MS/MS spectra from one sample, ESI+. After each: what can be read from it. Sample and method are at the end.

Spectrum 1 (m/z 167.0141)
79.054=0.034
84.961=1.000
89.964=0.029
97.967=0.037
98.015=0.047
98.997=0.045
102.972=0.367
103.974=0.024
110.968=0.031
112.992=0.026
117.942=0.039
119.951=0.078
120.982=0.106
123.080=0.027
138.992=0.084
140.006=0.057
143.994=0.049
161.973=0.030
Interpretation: Reads as inorganic or metal-containing ion. Confidence 0.80. Retention time: 552 s.

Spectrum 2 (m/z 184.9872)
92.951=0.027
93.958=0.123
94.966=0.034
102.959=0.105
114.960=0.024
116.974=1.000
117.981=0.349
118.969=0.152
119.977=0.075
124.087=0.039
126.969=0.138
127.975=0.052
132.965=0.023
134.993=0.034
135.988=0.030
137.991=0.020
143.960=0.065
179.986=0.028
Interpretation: Reads as inorganic or metal-containing ion. Confidence 0.80. Retention time: 531 s.

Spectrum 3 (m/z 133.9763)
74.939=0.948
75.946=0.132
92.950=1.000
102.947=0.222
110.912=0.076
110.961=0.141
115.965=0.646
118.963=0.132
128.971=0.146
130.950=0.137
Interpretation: Reads as inorganic or metal-containing ion. Confidence 0.80. Retention time: 531 s.

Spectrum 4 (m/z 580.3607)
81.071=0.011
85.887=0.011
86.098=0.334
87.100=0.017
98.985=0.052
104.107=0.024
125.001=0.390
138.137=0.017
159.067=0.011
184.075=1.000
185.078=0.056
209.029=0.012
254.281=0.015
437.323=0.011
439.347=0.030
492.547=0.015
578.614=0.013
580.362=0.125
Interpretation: Likely formula C28H54NO9P ([M+H]+, ion C28H55NO9P+). Confidence 0.78. Retention time: 525 s.
Assigned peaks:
86.098 = C5H12N+
98.985 = H4O4P+
184.075 = C5H15NO4P+
580.362 = precursor

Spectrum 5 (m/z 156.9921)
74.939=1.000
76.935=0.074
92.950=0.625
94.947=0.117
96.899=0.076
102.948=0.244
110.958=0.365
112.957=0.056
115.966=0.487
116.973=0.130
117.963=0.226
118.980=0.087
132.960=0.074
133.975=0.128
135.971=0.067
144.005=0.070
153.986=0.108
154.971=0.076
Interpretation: Reads as inorganic or metal-containing ion. Confidence 0.80. Retention time: 535 s.

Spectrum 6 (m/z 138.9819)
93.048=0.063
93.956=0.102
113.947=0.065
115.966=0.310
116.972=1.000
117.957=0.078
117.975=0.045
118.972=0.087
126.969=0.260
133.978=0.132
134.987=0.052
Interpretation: Reads as inorganic or metal-containing ion. Confidence 0.80. Retention time: 531 s.

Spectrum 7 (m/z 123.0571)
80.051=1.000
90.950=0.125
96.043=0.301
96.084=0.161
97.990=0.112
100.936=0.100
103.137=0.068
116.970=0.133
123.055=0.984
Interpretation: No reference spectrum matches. No formula scored well. Losses from the precursor: HNCO to 80.051. Small ions: 80.051 C5H6N+. Retention time: 541 s.

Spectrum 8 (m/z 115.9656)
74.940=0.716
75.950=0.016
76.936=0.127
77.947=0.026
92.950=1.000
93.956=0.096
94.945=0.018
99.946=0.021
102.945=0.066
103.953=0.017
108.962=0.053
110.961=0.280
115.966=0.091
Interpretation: Reads as inorganic or metal-containing ion. Confidence 0.80. Retention time: 539 s.

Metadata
Sample origin: Mus musculus
Acquired on: maXis
Material: heart tissue
Health: uninfected control
Study: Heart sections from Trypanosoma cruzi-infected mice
